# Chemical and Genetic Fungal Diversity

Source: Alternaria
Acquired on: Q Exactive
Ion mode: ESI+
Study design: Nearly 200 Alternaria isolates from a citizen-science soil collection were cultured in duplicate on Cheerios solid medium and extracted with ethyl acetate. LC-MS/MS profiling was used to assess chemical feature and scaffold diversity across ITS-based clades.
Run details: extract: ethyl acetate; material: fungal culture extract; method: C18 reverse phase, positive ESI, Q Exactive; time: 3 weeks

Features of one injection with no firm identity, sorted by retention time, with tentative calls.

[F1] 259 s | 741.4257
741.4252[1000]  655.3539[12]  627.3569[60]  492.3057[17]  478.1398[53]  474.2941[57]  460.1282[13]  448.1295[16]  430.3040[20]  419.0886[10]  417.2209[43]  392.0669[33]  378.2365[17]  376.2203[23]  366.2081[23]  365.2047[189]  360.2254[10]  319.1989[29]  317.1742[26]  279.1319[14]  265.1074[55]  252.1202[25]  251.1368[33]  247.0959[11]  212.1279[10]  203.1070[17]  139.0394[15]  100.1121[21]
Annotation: By mass alone: 139.0394 C7H7O3+, 100.1121 C6H14N+.

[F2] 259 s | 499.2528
499.2533[332](C24H36N4NaO6+ (precursor))  339.1715[94]  338.1686[1000](C14H25N3NaO5+)  225.0847[339](C8H14N2NaO4+)  207.0742[163](C8H12N2NaO3+)  140.0319[119](C4H7NNaO3+)
Annotation: Best ion formula, uncertain: C24H36N4NaO6+. (p = 0.54)

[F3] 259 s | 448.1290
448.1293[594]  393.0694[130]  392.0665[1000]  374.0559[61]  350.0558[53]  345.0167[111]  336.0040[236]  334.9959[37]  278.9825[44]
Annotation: Reads as metal adduct ion. (p = 0.50)

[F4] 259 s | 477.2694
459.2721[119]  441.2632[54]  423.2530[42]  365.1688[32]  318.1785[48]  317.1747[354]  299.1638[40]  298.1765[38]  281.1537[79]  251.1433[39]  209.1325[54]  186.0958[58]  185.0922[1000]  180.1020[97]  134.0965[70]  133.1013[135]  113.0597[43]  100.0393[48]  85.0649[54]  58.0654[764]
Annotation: By mass alone: 134.0965 C9H12N+, 133.1013 C10H13+, 85.0649 C5H9O+, 58.0654 C3H8N+.

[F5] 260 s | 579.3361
579.3365[1000](C27H48N4NaO8+ (precursor))  561.3256[60](C27H46N4NaO7+)  517.3362[50](C26H46N4NaO5+)  476.2737[18](C23H39N3NaO6+)  475.2979[50]  474.2939[306](C24H41N3NaO5+)  465.2680[12](C21H38N4NaO6+)  431.3096[15]  430.3037[96](C23H41N3NaO3+)  403.2677[25]  377.2230[11]  376.2206[93](C18H31N3NaO4+)  365.2042[39]  360.2251[30](C18H31N3NaO3+)  319.1993[54](C16H28N2NaO3+)  318.6675[18]  252.1196[30](C8H18N3O6+)  251.1369[53](C11H20N2NaO3+)  234.1104[21](C11H17NNaO3+)  224.1654[16](C13H22NO2+)  212.1283[108](C11H18NO3+)  184.1333[67](C10H18NO2+)  171.1380[12]  142.0265[71](C7H5NNaO+)  100.1121[181](C6H14N+)  99.0805[42](C6H11O+)  81.0699[22](C6H9+)  70.0652[31](C4H8N+)
Annotation: Ion C27H48N4NaO8+, likely [M+Na]+ of C27H48N4O8; structure open. (p = 0.89)

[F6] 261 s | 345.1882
283.1515[33]  269.1356[50](C10H17N6O3+)  253.1408[35]  239.1251[92](C9H15N6O2+)  208.1022[32]  207.0989[592]  178.0924[38]  177.0884[1000](C7H9N6+)  163.0727[547](C6H7N6+)
Annotation: Best ion formula, uncertain: C13H25N6O5+. Another ion of the same compound would help confirm this. (p = 0.83)

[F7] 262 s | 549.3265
549.3265[1000](C26H46N4NaO7+ (precursor))  465.2760[35]  464.2733[256](C22H39N3NaO6+)  461.2818[34]  460.2784[215](C23H39N3NaO5+)  447.2658[103]  446.2626[708](C22H37N3NaO5+)  416.2882[55](C22H39N3NaO3+)  402.2727[94](C21H37N3NaO3+)  365.2049[66]  362.2051[118](C17H29N3NaO4+)  352.1924[74]  351.1890[733]  346.2097[24]  319.1993[25]  305.1835[46]  252.1205[123](C11H19NNaO4+)  251.1367[78](C11H20N2NaO3+)  234.1103[41](C11H17NNaO3+)  212.1283[77](C11H18NO3+)  184.1333[45](C10H18NO2+)  86.0965[118](C5H12N+)
Annotation: Best ion formula, uncertain: C26H46N4NaO7+. (p = 0.59)

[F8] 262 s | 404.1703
386.1978[120]  363.0726[239]  317.0668[133](C16H13O7+)  292.1334[123](C19H18NO2+)  290.1504[110](C17H22O4+•)  251.1070[175](C17H15O2+)  245.1172[102](C15H17O3+)  227.1068[342](C15H15O2+)  223.1122[180](C16H15O+)  220.0607[190](C11H10NO4+)  200.1154[95]  199.1120[1000](C14H15O+)  195.1170[125](C15H15+)  184.0886[139](C13H12O+•)  181.1013[125](C14H13+)  171.1170[277](C13H15+)  171.0806[122](C12H11O+)  159.0806[238](C11H11O+)  145.1013[117](C11H13+)  143.0858[165](C11H11+)  137.0599[218](C8H9O2+)  134.0965[787](C9H12N+)  129.0657[309]  125.0599[302](C7H9O2+)  119.0856[109](C9H11+)  107.0856[102](C8H11+)  93.0700[112](C7H9+)  81.0699[128](C6H9+)
Annotation: Best ion formula, uncertain: C21H26NO7+. A better scan would help confirm this. (p = 0.78)

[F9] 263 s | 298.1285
298.1285[245](C14H20NO6+ (precursor))  253.1432[32]  252.0691[190]  224.1022[130]  223.0966[1000](C12H15O4+)  209.1173[115](C12H17O3+)  206.0637[79]  205.0861[66](C12H13O3+)  192.0781[31]  191.0702[36]  181.0860[286](C10H13O3+)  179.1067[31]  177.0901[30]  147.0806[57](C10H11O+)  139.0742[31]  111.0441[70](C6H7O2+)  95.0856[32]  70.0653[36]
Annotation: Best ion formula, uncertain: C14H20NO6+. (p = 0.81)

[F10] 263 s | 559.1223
559.1247[60](C30H23O11+ (precursor))  541.1158[220]  523.1020[98](C30H19O9+)  513.1186[99](C29H21O9+)  497.1239[81](C29H21O8+)  495.1079[77](C29H19O8+)  479.1119[51](C29H19O7+)  469.1296[54](C28H21O7+)  443.0663[66]  365.1022[127](C21H17O6+)  364.0955[65]  347.0916[194](C21H15O5+)  341.0656[64](C18H13O7+)  313.0708[510](C17H13O6+)  311.0554[149](C17H11O6+)  286.0839[78]  283.0598[50](C16H11O5+)  247.0604[575](C13H11O5+)  230.0576[117](C13H10O4+•)  229.0499[72](C13H9O4+)  221.0444[51](C11H9O5+)  220.0688[57]  219.0654[1000](C12H11O4+)  204.0753[74]  203.0705[765](C12H11O3+)  195.0291[221](C9H7O5+)  191.0704[697](C11H11O3+)  175.0755[653](C11H11O2+)
Annotation: Ion C30H23O11+, likely [M+H]+ of C30H22O11; structure open. (p = 0.89)

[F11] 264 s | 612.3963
523.3498[120](C27H47N4O6+)  439.2997[136]  438.2965[932](C23H40N3O5+)  325.2120[84](C17H29N2O4+)  297.2170[45](C16H29N2O3+)  213.1318[36]  212.1284[666](C11H18NO3+)  184.1334[287](C10H18NO2+)  100.1122[69](C6H14N+)  86.0965[1000](C5H12N+)  70.0653[94](C4H8N+)
Annotation: Ion C30H54N5O8+, likely [M+H]+ of C30H53N5O8; structure open. (p = 0.87)

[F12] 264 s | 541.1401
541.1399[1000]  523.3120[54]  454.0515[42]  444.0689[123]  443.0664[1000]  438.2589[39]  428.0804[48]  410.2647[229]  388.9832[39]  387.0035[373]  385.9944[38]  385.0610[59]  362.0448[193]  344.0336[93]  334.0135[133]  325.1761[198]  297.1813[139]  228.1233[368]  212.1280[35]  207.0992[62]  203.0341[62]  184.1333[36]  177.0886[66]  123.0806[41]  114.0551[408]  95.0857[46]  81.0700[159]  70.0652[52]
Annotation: By mass alone: 114.0551 C5H8NO2+, 81.0700 C6H9+, 70.0652 C4H8N+. Formula candidates: C17H31N2NaO14P+ (score 0.15, explains 87%).

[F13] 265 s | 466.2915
466.2914[160](C24H40N3O6+ (precursor))  448.2791[36]  426.1519[57]  321.1808[94](C17H25N2O4+)  293.1862[201](C16H25N2O3+)  226.1076[72](C11H16NO4+)  208.0970[330](C11H14NO3+)  198.1128[113](C10H16NO3+)  180.1020[261](C10H14NO2+)  101.1155[40]  100.1122[1000](C6H14N+)  70.0653[97](C4H8N+)
Annotation: Best ion formula, uncertain: C24H40N3O6+. (p = 0.77)

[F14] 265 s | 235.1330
235.1328[1000](C14H19O3+ (precursor))  226.9513[42]  217.1221[320](C14H17O2+)  217.0865[276]  195.0291[61]  193.0497[56]  191.0704[110](C11H11O3+)  189.1275[108](C13H17O+)  189.0913[113](C12H13O2+)  185.0599[43]  179.1432[55](C12H19O+)  175.1117[42](C12H15O+)  175.0755[101](C11H11O2+)  167.0340[112]  162.1360[67]  161.1326[872](C12H17+)  161.0965[68](C11H13O+)  147.1170[36](C11H15+)  133.1014[75](C10H13+)  121.1013[66](C9H13+)  119.0857[160](C9H11+)  113.9638[43]  107.0856[36](C8H11+)  105.0700[112](C8H9+)  95.0856[40](C7H11+)  93.0700[66](C7H9+)  81.0700[64](C6H9+)  55.0546[51](C4H7+)
Annotation: Ion C14H19O3+, likely [M+H]+ of C14H18O3; structure open. (p = 0.80).
Structure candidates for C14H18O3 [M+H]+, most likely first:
0.07 3-oxatetracyclo[7.2.2.25,8.01,5]pentadecane-2,4-dione, O=C1OC(=O)C23CCC(CC2)C2CCC13CC2
0.06 CC1(C)CCCC2=C1CC1C(=O)OC(=O)C1C2
0.87 not listed

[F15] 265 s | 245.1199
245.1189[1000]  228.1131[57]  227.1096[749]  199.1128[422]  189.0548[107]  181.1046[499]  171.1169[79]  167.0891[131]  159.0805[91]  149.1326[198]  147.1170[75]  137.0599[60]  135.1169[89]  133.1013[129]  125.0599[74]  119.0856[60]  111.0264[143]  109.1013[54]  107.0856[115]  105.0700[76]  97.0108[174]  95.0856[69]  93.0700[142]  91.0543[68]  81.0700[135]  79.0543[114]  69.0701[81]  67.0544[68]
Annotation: Precursor loses H2O to 227.1096, CH2O2 + H2O to 181.1046. By mass alone: 149.1326 C11H17+, 135.1169 C10H15+, 125.0599 C7H9O2+, 109.1013 C8H13+, 107.0856 C8H11+, 95.0856 C7H11+, 93.0700 C7H9+, 81.0700 C6H9+, 79.0543 C6H7+, 69.0701 C5H9+, 67.0544 C5H7+.

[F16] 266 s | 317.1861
273.0761[88]  272.0809[65]  156.1021[32]  135.1000[51]  134.0965[1000](C9H12N+)  128.1071[114](C7H14NO+)  86.0965[75](C5H12N+)
Annotation: Best ion formula, uncertain: C18H25N2O3+. (p = 0.89).
Structure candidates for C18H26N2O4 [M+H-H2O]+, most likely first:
0.34 Simplicilliumtide H, CCC(C)C(NC(C)=O)C(=O)N(C)C(Cc1ccccc1)C(=O)O
0.06 CC(=O)NC(CC(C)C)C(=O)N(C)C(Cc1ccccc1)C(=O)O (in silico)
0.60 not listed

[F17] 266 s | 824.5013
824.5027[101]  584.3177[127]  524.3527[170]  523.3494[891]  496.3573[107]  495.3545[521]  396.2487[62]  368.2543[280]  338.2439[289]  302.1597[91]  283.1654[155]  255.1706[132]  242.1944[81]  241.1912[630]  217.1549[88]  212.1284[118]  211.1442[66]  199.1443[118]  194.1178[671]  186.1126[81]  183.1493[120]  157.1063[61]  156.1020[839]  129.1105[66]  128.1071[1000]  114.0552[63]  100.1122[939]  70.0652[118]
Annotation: By mass alone: 156.1020 C8H14NO2+, 128.1071 C7H14NO+, 114.0552 C5H8NO2+, 100.1122 C6H14N+, 70.0652 C4H8N+.

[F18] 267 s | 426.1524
426.1510[1000](C21H25NNaO7+ (precursor))  409.2740[44]  408.2605[52]  407.2579[128]  389.2472[35]  382.1635[44](C20H25NNaO5+)  324.1208[35](C17H19NNaO4+)  311.2010[46]  290.1005[56](C13H17NNaO5+)  285.1850[33](C19H25O2+)  283.1703[74](C19H23O2+)  267.1746[49](C19H23O+)  265.1593[41](C19H21O+)  213.1308[47]  212.1287[44](C11H18NO3+)  195.1384[33](C12H19O2+)  164.0821[43]  123.0805[38](C8H11O+)  113.0598[46](C6H9O2+)  109.1014[35](C8H13+)  107.0857[36](C8H11+)  100.1122[118](C6H14N+)  95.0856[47](C7H11+)  95.0493[47](C6H7O+)  86.0965[197](C5H12N+)  85.0649[90](C5H9O+)  81.0700[37](C6H9+)  67.0544[35](C5H7+)
Annotation: Best ion formula, uncertain: C21H25NNaO7+. A better scan would help confirm this. (p = 0.81)

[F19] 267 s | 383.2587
383.2585[1000](C25H35O3+ (precursor))  365.2479[397](C25H33O2+)  270.1817[146]  238.1552[125]  213.1640[375](C16H21+)  201.1641[329](C15H21+)  199.1482[206](C15H19+)  173.1326[128](C13H17+)  161.1326[199](C12H17+)  159.1170[248](C12H15+)  157.1014[176](C12H13+)  147.1170[187](C11H15+)  145.1013[172](C11H13+)  143.0816[353]  135.1170[174](C10H15+)  133.1013[181](C10H13+)  121.1013[187](C9H13+)  119.0857[195](C9H11+)  115.0867[120]  109.1013[260](C8H13+)  107.0857[234](C8H11+)  105.0700[158](C8H9+)  100.1122[727]  95.0857[304](C7H11+)  93.0700[189](C7H9+)  81.0700[196](C6H9+)  67.0545[133](C5H7+)  58.0655[171]
Annotation: Best ion formula, uncertain: C25H35O3+. (p = 0.86).
Structure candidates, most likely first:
0.10 Ophiobolin A, CC(C)=CC1CC(C)C2(CCC3(C)CC4C(C(=O)CC4(C)O)C(C=O)=CCC32)O1 as [M+H-H2O]+
0.09 CC(C=O)=CC=CC=C(C)C=CC=C(C)C=C=C1C(C)(C)CC(O)CC1(C)O as [M+H]+
0.81 not listed
